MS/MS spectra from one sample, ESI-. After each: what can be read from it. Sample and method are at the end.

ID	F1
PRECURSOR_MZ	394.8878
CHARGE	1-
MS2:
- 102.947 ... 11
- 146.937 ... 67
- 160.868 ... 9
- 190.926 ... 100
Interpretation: Likely inorganic or metal-containing ion. A better scan would help confirm this. Eluted at 1030 s. Energy setting: 25.

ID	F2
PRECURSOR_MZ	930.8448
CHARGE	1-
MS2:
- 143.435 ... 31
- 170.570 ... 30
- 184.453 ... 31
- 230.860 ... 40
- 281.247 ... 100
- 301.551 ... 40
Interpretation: Ion formula probably C59H112NO6-. A better scan would help confirm this. Much of the strong signal is not assigned to this ion. Eluted at 1030 s. Energy setting: 25.

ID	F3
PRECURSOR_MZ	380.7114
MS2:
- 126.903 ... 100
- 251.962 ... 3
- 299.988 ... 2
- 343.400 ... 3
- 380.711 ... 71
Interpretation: Likely inorganic or metal-containing ion. Eluted at 1031 s. Energy setting: 25.

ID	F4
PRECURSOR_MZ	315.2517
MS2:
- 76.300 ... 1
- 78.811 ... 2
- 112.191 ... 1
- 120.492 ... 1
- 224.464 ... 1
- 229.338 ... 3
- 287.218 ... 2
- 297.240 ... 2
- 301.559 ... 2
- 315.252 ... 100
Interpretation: Ion formula probably C18H35O4-. A better scan would help confirm this. Eluted at 1031 s. Energy setting: 25.

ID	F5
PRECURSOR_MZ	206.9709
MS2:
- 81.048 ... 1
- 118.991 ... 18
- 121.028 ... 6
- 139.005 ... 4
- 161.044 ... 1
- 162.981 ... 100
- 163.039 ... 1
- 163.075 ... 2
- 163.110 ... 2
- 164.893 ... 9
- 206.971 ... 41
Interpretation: Likely inorganic or metal-containing ion. A better scan would help confirm this. Eluted at 1032 s. Energy setting: 25.

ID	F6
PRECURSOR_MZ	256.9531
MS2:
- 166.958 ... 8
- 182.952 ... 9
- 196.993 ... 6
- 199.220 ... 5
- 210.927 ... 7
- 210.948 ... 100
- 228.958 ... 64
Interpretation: Likely inorganic or metal-containing ion. The spectrum may be mixed. Eluted at 1033 s. Energy setting: 25.

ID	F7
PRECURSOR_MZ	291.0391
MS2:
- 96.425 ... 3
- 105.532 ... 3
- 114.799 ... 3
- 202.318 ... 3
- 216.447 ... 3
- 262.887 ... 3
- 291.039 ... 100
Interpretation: Likely inorganic or metal-containing ion. A better scan would help confirm this. Eluted at 1033 s. Energy setting: 25.

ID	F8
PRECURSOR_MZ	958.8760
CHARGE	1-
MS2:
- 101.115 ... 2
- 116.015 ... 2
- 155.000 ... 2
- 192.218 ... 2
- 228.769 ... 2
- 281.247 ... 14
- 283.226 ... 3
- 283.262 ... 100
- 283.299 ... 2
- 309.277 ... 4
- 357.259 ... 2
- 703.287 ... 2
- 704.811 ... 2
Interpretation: Ion formula probably C61H116NO6-. A better scan would help confirm this. Eluted at 1033 s. Energy setting: 25.
Fragment ions: m/z 281.247 C18H33O2- | m/z 283.262 C18H35O2-

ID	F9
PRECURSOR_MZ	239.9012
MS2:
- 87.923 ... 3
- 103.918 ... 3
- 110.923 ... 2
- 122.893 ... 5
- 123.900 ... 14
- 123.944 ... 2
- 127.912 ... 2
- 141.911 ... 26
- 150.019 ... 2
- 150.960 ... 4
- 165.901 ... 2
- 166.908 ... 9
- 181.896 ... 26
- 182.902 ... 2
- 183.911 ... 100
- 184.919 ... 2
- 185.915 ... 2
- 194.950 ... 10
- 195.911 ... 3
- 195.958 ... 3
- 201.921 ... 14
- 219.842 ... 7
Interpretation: Likely inorganic or metal-containing ion. The spectrum may be mixed. Eluted at 1034 s. Energy setting: 25.

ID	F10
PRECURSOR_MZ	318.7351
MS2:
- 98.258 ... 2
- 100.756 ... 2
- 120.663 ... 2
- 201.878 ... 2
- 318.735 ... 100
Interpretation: Likely inorganic or metal-containing ion. A better scan would help confirm this. Eluted at 1035 s. Energy setting: 25.

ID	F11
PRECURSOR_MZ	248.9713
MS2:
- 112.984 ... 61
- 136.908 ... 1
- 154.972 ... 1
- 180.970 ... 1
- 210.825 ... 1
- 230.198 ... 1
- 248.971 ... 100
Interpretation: Likely inorganic or metal-containing ion. A better scan would help confirm this. The spectrum may be mixed. Eluted at 1037 s. Energy setting: 25.

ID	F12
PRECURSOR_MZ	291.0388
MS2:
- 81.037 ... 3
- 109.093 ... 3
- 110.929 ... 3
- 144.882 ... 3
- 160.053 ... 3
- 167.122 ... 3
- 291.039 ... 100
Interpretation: Likely inorganic or metal-containing ion. A better scan would help confirm this. Eluted at 1040 s. Energy setting: 25.

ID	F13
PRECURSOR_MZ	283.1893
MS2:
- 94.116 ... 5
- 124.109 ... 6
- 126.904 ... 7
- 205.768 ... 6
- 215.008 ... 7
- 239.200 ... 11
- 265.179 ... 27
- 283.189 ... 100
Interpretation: C16H27O4-; most likely C16H28O4 as [M-H]-. No structure assigned. A better scan would help confirm this. Eluted at 1041 s. Energy setting: 25.
Possible structures for C16H28O4 [M-H]- (probability): 8-[(1R,2S)-2-(2-carboxyethyl)cyclopentyl]octanoic acid, O=C(O)CCCCCCCC1CCCC1CCC(=O)O, p=10% | Koninginin A, CCCCCCC1OC23OC1CCC2C(O)CCC3O, p=7% | other, p=83%
Fragment ions: m/z 239.200 C15H27O2- (CO2 lost) | m/z 265.179 C16H25O3- (H2O lost) | m/z 283.189 C16H27O4- precursor

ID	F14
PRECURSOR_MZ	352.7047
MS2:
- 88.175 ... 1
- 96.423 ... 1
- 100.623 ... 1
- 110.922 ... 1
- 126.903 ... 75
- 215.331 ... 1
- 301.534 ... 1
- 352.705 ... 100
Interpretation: Likely inorganic or metal-containing ion. A better scan would help confirm this. Eluted at 1041 s. Energy setting: 25.

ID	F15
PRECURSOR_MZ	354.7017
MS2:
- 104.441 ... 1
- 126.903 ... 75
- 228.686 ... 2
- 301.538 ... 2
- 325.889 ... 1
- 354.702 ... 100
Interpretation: Likely inorganic or metal-containing ion. A better scan would help confirm this. Eluted at 1041 s. Energy setting: 25.

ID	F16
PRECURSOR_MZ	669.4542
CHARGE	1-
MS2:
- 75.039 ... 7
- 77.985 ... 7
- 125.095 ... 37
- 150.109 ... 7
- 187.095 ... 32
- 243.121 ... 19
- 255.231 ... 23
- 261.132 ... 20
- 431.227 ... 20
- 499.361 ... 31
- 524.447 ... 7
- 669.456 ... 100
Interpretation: Ion formula C37H65O10-; adduct and structure open. Class: Glycerolipids. Eluted at 1042 s. Energy setting: 25.
Fragment ions: m/z 187.095 C9H15O4- | m/z 243.121 C12H19O5- | m/z 255.231 C16H31O2- | m/z 261.132 C12H21O6- | m/z 499.361 C28H51O7- | m/z 669.456 C37H65O10- precursor

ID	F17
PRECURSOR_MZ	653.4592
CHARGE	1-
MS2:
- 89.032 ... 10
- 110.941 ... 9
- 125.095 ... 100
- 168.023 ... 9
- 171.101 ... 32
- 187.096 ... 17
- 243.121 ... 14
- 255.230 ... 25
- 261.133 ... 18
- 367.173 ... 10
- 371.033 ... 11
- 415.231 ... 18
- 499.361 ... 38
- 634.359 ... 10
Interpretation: Ion formula C37H65O9-; adduct and structure open. Class: Glycerolipids. Eluted at 1042 s. Energy setting: 25.
Fragment ions: m/z 171.101 C9H15O3- | m/z 187.096 C9H15O4- | m/z 255.230 C16H31O2- | m/z 261.133 C12H21O6- | m/z 367.173 C19H27O7- | m/z 415.231 C21H35O8- | m/z 499.361 C28H51O7-

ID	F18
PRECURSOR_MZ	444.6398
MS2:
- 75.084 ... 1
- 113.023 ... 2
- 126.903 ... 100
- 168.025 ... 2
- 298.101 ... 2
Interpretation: Likely inorganic or metal-containing ion. Eluted at 1043 s. Energy setting: 25.

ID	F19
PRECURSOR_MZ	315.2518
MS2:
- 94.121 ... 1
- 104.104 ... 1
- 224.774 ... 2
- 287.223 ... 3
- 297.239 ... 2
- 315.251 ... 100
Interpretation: Ion formula C18H35O4-; adduct and structure open. A better scan would help confirm this. Eluted at 1046 s. Energy setting: 25.

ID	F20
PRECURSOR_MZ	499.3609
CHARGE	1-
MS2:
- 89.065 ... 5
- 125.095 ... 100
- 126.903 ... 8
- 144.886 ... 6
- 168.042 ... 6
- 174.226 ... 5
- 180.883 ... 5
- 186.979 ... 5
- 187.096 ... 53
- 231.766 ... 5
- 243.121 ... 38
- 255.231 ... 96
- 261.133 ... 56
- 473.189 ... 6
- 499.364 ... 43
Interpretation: Ion formula C28H51O7-; adduct and structure open. Class: Glycerolipids. Eluted at 1047 s. Energy setting: 25.
Fragment ions: m/z 187.096 C9H15O4- | m/z 243.121 C12H19O5- | m/z 255.231 C16H31O2- | m/z 261.133 C12H21O6- | m/z 499.364 C28H51O7- precursor

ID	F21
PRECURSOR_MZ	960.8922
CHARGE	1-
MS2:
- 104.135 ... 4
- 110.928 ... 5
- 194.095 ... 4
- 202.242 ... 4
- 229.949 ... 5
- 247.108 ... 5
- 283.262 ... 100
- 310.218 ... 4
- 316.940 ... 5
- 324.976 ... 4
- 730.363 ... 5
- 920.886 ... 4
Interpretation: Ion formula probably C61H118NO6-. A better scan would help confirm this. Eluted at 1048 s. Energy setting: 25.
Fragment ions: m/z 194.095 C14H12N- | m/z 283.262 C18H35O2-

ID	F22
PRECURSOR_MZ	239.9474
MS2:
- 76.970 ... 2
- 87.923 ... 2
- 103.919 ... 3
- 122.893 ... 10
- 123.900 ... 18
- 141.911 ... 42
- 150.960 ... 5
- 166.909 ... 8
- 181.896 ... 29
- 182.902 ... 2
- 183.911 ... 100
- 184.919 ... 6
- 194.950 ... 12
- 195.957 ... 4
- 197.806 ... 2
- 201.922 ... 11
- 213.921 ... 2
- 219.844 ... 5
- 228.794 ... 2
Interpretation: Likely inorganic or metal-containing ion. The spectrum may be mixed. Eluted at 1050 s. Energy setting: 25.

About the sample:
Instrument: Thermo Q Exactive Plus Orbitrap
Method: negative mode, reversed phase C18
Run type: pooled QC
Sample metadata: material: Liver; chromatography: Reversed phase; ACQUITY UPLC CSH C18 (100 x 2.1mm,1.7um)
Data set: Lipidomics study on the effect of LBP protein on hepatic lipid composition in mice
